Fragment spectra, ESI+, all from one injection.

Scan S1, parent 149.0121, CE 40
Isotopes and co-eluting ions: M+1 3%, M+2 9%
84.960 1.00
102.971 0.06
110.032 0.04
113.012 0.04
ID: Reads as inorganic or metal-containing ion. Estimated probability 0.65. Elutes at 353 s.

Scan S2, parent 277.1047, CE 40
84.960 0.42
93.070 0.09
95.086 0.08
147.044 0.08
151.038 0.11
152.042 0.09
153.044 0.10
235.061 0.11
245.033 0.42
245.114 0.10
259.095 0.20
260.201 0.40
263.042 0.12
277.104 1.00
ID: Neutral losses: H2O to 259.095. By mass alone: 95.086 C7H11+, 93.070 C7H9+. The spectrum may be mixed. Elutes at 343 s.

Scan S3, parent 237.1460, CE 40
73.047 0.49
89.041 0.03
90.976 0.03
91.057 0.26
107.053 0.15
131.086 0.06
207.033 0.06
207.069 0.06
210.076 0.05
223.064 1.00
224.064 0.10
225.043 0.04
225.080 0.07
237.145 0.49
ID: The ion is C12H22NaO3+. This scan alone may not settle the call. The spectrum may be mixed. Elutes at 391 s.

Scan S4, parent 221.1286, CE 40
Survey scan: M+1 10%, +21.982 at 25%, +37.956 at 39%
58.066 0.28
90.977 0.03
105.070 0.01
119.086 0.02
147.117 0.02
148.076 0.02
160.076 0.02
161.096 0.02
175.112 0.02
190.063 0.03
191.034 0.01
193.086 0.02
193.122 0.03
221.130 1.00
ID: Tentatively O=c1cccc2n1CC1CC2CN(CO)C1 (C12H16N2O2, [M+H]+). Estimated probability 0.62. Elutes at 351 s.
Possible structures for C12H16N2O2 [M+H]+ (probability): O=c1cccc2n1CC1CC2CN(CO)C1 (0.62); none of these (0.38)
Fragment ions: 58.066 = C3H8N+; 105.070 = C8H9+; 119.086 = C9H11+; 147.117 = C11H15+ (loss of CH2N2O2); 148.076 = C9H10NO+ (loss of C3H7NO); 160.076 = C10H10NO+ (loss of C2H7NO); 161.096 = C11H13O+ (loss of CH4N2O); 221.130 = precursor

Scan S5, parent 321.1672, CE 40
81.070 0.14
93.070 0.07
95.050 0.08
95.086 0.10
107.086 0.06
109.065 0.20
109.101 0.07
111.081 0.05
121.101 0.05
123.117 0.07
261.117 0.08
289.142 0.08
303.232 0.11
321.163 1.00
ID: Neutral losses: CH4O to 289.142. By mass alone: 123.117 C9H15+, 121.101 C9H13+, 111.081 C7H11O+, 109.101 C8H13+, 109.065 C7H9O+, 107.086 C8H11+, 95.086 C7H11+, 95.050 C6H7O+, 93.070 C7H9+, 81.070 C6H9+. The spectrum may be mixed. Elutes at 353 s.

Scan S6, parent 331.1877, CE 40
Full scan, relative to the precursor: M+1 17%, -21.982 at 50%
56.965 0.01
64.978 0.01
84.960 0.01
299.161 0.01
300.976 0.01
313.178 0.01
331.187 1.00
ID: Ion formula probably C18H28NaO4+. This scan alone may not settle the call. Elutes at 397 s.

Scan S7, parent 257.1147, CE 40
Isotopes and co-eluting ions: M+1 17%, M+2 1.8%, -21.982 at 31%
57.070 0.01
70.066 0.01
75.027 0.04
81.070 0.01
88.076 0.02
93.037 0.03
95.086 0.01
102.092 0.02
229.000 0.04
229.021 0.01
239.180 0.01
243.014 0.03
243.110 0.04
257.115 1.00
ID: By mass alone: 102.092 C5H12NO+, 95.086 C7H11+, 88.076 C4H10NO+, 81.070 C6H9+, 70.066 C4H8N+, 57.070 C4H9+. Possible markers: 70.066 (proline immonium). Elutes at 396 s.

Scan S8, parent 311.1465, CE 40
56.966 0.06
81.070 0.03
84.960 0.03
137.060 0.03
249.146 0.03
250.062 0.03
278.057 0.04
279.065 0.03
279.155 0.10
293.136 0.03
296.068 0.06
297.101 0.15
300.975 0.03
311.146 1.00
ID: Ion formula probably C14H24NaO6+. This scan alone may not settle the call. The spectrum may be mixed. Elutes at 349 s.

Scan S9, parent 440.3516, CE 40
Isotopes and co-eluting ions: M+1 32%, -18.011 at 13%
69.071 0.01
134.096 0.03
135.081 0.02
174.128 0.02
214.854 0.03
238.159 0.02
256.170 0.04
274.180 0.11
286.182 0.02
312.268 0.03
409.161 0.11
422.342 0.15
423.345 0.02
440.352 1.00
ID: Ion formula probably C29H46NO2+. This ion alone may not settle the call. Estimated probability 0.88. Elutes at 389 s.
Fragment ions: 69.071 = C5H9+; 134.096 = C9H12N+; 135.081 = C9H11O+; 174.128 = C12H16N+; 238.159 = C17H20N+; 256.170 = C17H22NO+; 274.180 = C17H24NO2+; 286.182 = C18H24NO2+; 312.268 = C22H34N+; 422.342 = C29H44NO+ (loss of H2O); 440.352 = precursor

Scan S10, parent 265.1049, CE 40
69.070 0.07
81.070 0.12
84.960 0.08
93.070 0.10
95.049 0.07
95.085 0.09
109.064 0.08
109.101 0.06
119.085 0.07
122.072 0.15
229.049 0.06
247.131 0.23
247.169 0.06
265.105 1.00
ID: The ion is C12H18NaO5+. This ion alone may not settle the call. Estimated probability 0.98. The spectrum may be mixed. Elutes at 346 s.
Fragment ions: 69.070 = C5H9+; 81.070 = C6H9+; 93.070 = C7H9+; 95.049 = C6H7O+; 95.085 = C7H11+; 109.064 = C7H9O+; 109.101 = C8H13+; 119.085 = C9H11+; 265.105 = precursor

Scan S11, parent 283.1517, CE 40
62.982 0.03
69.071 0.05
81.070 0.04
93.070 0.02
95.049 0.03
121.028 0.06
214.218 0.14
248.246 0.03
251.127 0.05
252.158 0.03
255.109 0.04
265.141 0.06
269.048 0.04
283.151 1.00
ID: C13H24NaO5+; most likely C13H24O5 as [M+Na]+. No structure assigned. Estimated probability 0.83. The spectrum may be mixed. Elutes at 345 s.
Fragment ions: 69.071 = C5H9+; 81.070 = C6H9+; 93.070 = C7H9+; 95.049 = C6H7O+; 121.028 = C7H5O2+; 251.127 = C12H20NaO4+ (loss of CH4O); 265.141 = C13H22NaO4+ (loss of H2O); 283.151 = precursor

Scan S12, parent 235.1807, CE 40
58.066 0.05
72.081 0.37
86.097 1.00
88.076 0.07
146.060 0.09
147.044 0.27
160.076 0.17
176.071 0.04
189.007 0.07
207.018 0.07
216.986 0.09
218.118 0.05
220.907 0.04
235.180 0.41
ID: C14H23N2O+; most likely C14H22N2O as [M+H]+. No structure assigned. Class: Carboxylic acids and derivatives. Estimated probability 0.86. The spectrum may be mixed. Elutes at 303 s.
Fragment ions: 58.066 = C3H8N+; 72.081 = C4H10N+; 86.097 = C5H12N+; 88.076 = C4H10NO+; 235.180 = precursor

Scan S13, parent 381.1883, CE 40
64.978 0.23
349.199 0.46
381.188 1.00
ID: Ion formula probably C18H30NaO7+. This ion alone may not settle the call. The spectrum may be mixed. Elutes at 359 s.

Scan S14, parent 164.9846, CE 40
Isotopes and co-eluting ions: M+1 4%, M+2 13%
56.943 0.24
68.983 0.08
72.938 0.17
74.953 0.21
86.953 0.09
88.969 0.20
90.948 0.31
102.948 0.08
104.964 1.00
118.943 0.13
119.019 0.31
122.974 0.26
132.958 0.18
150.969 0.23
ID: Reads as inorganic or metal-containing ion. Estimated probability 0.80. Elutes at 344 s.

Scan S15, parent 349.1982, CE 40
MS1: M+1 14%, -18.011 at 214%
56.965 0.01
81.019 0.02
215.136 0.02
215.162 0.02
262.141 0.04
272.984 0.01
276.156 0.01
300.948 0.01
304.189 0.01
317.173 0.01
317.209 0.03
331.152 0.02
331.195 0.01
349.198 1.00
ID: Ion formula probably C18H30NaO5+. This scan alone may not settle the call. Elutes at 396 s.

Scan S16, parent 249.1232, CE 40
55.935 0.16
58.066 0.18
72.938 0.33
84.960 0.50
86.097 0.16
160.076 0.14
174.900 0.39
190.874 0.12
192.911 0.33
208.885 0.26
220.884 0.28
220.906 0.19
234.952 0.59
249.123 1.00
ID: Reads as inorganic or metal-containing ion. Estimated probability 0.80. The spectrum may be mixed. Elutes at 270 s.

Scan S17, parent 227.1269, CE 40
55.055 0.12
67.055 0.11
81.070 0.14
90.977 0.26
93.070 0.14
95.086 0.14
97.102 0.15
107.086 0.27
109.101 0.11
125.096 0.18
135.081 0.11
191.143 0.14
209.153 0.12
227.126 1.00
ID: Neutral losses: C5H8O4 to 95.086, C6H10O4 to 81.070. By mass alone: 109.101 C8H13+, 107.086 C8H11+, 97.102 C7H13+, 95.086 C7H11+, 93.070 C7H9+, 81.070 C6H9+, 67.055 C5H7+, 55.055 C4H7+. The spectrum may be mixed. Elutes at 343 s.

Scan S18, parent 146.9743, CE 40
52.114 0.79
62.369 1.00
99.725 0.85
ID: Reads as inorganic or metal-containing ion. This scan alone may not settle the call. Estimated probability 0.78. The spectrum may be mixed. Elutes at 269 s.

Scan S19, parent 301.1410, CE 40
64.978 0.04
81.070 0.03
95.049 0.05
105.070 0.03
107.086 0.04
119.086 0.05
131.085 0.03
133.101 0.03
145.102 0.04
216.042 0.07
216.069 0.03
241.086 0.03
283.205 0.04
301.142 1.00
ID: Ion formula probably C16H22NaO4+. Estimated probability 0.59. The spectrum may be mixed. Elutes at 359 s.
Fragment ions: 81.070 = C6H9+; 95.049 = C6H7O+; 105.070 = C8H9+; 107.086 = C8H11+; 119.086 = C9H11+; 131.085 = C10H11+; 133.101 = C10H13+; 145.102 = C11H13+; 301.142 = precursor

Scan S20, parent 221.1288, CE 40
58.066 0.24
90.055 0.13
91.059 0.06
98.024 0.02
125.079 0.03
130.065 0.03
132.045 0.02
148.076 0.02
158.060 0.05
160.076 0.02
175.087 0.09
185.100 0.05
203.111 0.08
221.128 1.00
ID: Ion formula probably C12H17N2O2+. This scan alone may not settle the call. Estimated probability 0.90. The spectrum may be mixed. Elutes at 305 s.
Fragment ions: 58.066 = C3H8N+; 90.055 = C3H8NO2+; 98.024 = C4H4NO2+; 130.065 = C9H8N+ (loss of C3H9NO2); 132.045 = C8H6NO+ (loss of C4H11NO); 148.076 = C9H10NO+ (loss of C3H7NO); 158.060 = C10H8NO+ (loss of C2H9NO); 160.076 = C10H10NO+ (loss of C2H7NO); 175.087 = C10H11N2O+ (loss of C2H6O); 221.128 = precursor

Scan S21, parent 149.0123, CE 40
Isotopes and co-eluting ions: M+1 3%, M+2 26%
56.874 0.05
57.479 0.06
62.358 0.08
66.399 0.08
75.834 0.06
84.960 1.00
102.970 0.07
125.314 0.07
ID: Reads as calcium adduct ion (CaC3H9O4+). Estimated probability 0.96. Elutes at 311 s.

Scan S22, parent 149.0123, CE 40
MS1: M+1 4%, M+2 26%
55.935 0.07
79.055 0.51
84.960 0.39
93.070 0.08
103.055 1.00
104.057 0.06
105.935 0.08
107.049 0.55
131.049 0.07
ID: Reads as calcium adduct ion (CaC3H9O4+). This scan alone may not settle the call. Estimated probability 0.94. Elutes at 301 s.

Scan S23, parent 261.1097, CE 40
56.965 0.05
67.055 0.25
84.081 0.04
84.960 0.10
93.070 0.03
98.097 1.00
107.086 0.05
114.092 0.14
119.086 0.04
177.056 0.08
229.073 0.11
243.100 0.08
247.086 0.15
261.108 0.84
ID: By mass alone: 98.097 C6H12N+, 67.055 C5H7+. The spectrum may be mixed. Elutes at 356 s.

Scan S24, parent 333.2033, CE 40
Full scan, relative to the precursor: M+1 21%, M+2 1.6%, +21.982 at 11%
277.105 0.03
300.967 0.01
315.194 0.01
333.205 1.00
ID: The ion is C18H30NaO4+. This ion alone may not settle the call. Elutes at 397 s.

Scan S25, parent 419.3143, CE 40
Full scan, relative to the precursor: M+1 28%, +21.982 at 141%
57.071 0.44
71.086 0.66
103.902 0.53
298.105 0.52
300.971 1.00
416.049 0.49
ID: Ion formula probably C26H43O4+. This scan alone may not settle the call. Some main peaks are unassigned, so the spectrum may be mixed. Elutes at 270 s.

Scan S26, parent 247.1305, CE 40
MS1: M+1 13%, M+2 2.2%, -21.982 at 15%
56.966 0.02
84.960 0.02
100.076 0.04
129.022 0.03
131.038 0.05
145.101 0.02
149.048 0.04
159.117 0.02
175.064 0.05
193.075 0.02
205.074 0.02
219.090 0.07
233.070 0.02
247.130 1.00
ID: C13H20NaO3+; most likely C13H20O3 as [M+Na]+. No structure assigned. Elutes at 356 s.

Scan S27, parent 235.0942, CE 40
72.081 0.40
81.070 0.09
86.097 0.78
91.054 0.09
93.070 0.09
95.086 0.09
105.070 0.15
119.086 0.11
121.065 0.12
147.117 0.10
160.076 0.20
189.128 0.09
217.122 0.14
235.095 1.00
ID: By mass alone: 121.065 C8H9O+, 119.086 C9H11+, 105.070 C8H9+, 95.086 C7H11+, 93.070 C7H9+, 91.054 C7H7+, 86.097 C5H12N+, 81.070 C6H9+, 72.081 C4H10N+. Possible markers: 86.097 (leucine or isoleucine immonium). The spectrum may be mixed. Elutes at 344 s.

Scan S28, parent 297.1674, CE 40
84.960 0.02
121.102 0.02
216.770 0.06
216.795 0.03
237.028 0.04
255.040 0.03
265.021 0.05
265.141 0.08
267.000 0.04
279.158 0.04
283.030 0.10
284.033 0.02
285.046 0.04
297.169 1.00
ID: Ion formula probably C14H26NaO5+. This spectrum alone may not be enough to confirm it. The spectrum may be mixed. Elutes at 358 s.

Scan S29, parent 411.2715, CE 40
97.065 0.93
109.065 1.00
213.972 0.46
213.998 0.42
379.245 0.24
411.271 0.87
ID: By mass alone: 109.065 C7H9O+, 97.065 C6H9O+. The spectrum may be mixed. Elutes at 386 s.

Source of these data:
Organism: Triticum aestivum
Acquired on: Thermo Q Exactive HF-X Orbitrap
Method: positive polarity, C18
Strain: Zhengmai 7698
Material: grain
Extract: 80% methanol
Sample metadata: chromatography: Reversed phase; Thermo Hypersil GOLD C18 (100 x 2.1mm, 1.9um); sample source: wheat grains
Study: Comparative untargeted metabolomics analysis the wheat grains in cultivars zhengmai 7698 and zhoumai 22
